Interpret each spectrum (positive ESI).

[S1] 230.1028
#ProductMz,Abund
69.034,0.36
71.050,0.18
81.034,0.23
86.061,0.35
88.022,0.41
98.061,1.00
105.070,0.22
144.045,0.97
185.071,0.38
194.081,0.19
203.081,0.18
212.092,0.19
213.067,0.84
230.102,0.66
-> Tentative composition C10H16NO5+. This scan alone may not settle the call. Retention time: 16.1 min.
Assigned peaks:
- m/z 69.034 C4H5O+
- m/z 71.050 C4H7O+
- m/z 81.034 C5H5O+
- m/z 86.061 C4H8NO+
- m/z 98.061 C5H8NO+
- m/z 105.070 C8H9+
- m/z 144.045 C9H6NO+ (loss of CH10O4)
- m/z 212.092 C10H14NO4+ (loss of H2O)
- m/z 230.102 precursor

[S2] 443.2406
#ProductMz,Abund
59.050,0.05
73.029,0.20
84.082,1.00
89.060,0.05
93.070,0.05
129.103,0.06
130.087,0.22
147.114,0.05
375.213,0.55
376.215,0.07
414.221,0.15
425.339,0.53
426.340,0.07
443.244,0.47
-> By mass alone: 130.087 C6H12NO2+, 129.103 C6H13N2O+, 93.070 C7H9+, 84.082 C5H10N+, 73.029 C3H5O2+, 59.050 C3H7O+. Often a marker: 84.082 (lysine or pipecolate immonium); isomers are possible. Formula: undetermined. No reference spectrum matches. Retention time: 16.2 min.

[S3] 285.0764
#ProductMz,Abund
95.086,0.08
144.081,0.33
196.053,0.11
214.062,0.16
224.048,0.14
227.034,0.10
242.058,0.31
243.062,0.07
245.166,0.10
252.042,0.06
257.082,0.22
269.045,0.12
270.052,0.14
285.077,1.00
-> C16H13O5+; most likely C16H12O5 as [M+H]+. No structure assigned. Retention time: 16.4 min.
Assigned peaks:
- m/z 196.053 C13H8O2+•
- m/z 224.048 C14H8O3+•
- m/z 227.034 C13H7O4+ (loss of C3H6O)
- m/z 242.058 C14H10O4+•
- m/z 257.082 C15H13O4+ (loss of CO)
- m/z 269.045 C15H9O5+ (loss of CH4)
- m/z 285.077 precursor

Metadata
Organism: Cyrtopodium glutiniferum
Mass spectrometer: Q Exactive Plus
Preparation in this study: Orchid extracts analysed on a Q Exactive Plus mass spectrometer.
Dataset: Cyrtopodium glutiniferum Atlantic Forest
